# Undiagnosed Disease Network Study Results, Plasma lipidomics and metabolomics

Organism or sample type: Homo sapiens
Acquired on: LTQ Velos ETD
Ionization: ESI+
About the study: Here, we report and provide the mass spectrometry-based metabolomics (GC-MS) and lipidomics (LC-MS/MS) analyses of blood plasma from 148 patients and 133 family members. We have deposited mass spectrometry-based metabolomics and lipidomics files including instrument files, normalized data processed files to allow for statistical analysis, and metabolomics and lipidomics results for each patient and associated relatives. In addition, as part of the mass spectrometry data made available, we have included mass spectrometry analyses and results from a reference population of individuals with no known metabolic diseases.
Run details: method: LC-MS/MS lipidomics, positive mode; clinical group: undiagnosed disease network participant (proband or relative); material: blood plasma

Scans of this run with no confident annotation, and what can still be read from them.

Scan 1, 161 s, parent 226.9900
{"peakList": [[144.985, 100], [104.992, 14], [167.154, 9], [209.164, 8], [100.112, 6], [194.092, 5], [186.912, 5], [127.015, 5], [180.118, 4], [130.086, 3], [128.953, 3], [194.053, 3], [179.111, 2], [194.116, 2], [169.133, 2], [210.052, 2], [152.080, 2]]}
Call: Reads as inorganic or metal-containing ion.

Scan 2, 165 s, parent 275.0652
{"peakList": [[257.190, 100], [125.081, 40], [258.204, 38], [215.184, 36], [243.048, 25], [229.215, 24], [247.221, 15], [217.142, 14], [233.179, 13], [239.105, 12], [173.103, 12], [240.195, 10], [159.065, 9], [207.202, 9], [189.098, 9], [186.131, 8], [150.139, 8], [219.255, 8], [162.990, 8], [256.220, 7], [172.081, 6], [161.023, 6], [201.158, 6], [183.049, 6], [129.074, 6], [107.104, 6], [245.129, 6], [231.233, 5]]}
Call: By mass alone: 125.081 C5H9N4+.

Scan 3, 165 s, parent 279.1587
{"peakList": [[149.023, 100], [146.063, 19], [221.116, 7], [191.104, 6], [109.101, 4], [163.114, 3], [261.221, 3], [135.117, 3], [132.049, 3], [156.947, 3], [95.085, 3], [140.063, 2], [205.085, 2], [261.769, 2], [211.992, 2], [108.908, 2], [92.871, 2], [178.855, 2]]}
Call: Tentatively Dibutyl phthalate, CCCCOC(=O)c1ccccc1C(=O)OCCCC or a related isomer (C16H22O4, [M+H]+). Likely class: Benzene and substituted derivatives.
Assigned peaks: 149.023 C8H5O3+; 221.116 C13H17O3+ (loss of C3H6O)
Ranked candidates for C16H22O4 [M+H]+: Dibutyl phthalate, CCCCOC(=O)c1ccccc1C(=O)OCCCC, p=19%; Butyl isobutyl phthalate, CCCCOC(=O)c1ccccc1C(=O)OCC(C)C, p=8%; Octyl hydrogen phthalate, CCCCCCCCOC(=O)c1ccccc1C(=O)O, p=4%; Diisobutyl phthalate, CC(C)COC(=O)c1ccccc1C(=O)OCC(C)C, p=3%; something else, p=66%
